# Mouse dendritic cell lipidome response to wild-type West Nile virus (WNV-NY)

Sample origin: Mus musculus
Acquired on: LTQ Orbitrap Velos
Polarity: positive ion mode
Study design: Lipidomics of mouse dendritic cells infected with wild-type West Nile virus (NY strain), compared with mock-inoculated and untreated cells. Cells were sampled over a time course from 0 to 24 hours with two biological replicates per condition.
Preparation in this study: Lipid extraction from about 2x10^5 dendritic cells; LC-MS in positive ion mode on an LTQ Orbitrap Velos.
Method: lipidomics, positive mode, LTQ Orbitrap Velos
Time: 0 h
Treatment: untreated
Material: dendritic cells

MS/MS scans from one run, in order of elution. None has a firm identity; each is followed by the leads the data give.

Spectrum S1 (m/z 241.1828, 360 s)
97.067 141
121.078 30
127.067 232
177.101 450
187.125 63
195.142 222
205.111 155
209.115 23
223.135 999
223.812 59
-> Composition C14H25O3+; not identified further. A better scan would help confirm this. Some main peaks are unassigned, so the spectrum may be mixed.

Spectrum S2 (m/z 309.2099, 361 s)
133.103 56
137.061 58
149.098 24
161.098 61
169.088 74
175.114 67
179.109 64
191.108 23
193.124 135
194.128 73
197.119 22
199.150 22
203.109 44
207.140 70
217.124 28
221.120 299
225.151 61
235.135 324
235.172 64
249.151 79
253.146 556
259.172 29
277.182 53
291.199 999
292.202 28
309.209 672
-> Ion C18H29O4+, likely [M+H]+ of C18H28O4; structure open. (p = 0.74).
Assigned peaks: 133.103 C10H13+ loss of C8H16O4; 137.061 C8H9O2+ loss of C10H20O2; 161.098 C11H13O+ loss of C7H16O3; 169.088 C9H13O3+ loss of C9H16O; 175.114 C12H15O+ loss of C6H14O3; 179.109 C11H15O2+ loss of C7H14O2; 193.124 C12H17O2+ loss of C6H12O2; 207.140 C13H19O2+ loss of C5H10O2; 221.120 C13H17O3+ loss of C5H12O; 225.151 C13H21O3+ loss of C5H8O; 235.135 C14H19O3+ loss of C4H10O; 235.172 C15H23O2+ loss of C3H6O2; 249.151 C15H21O3+ loss of C3H8O; 253.146 C14H21O4+ loss of C4H8; 277.182 C17H25O3+ loss of CH4O; 291.199 C18H27O3+ loss of H2O; 309.209 C18H29O4+ precursor

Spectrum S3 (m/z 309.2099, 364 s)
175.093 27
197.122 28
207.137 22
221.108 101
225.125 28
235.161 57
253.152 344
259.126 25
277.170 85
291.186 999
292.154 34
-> Composition C18H29O4+; not identified further. A better scan would help confirm this. Some main peaks are unassigned, so the spectrum may be mixed.
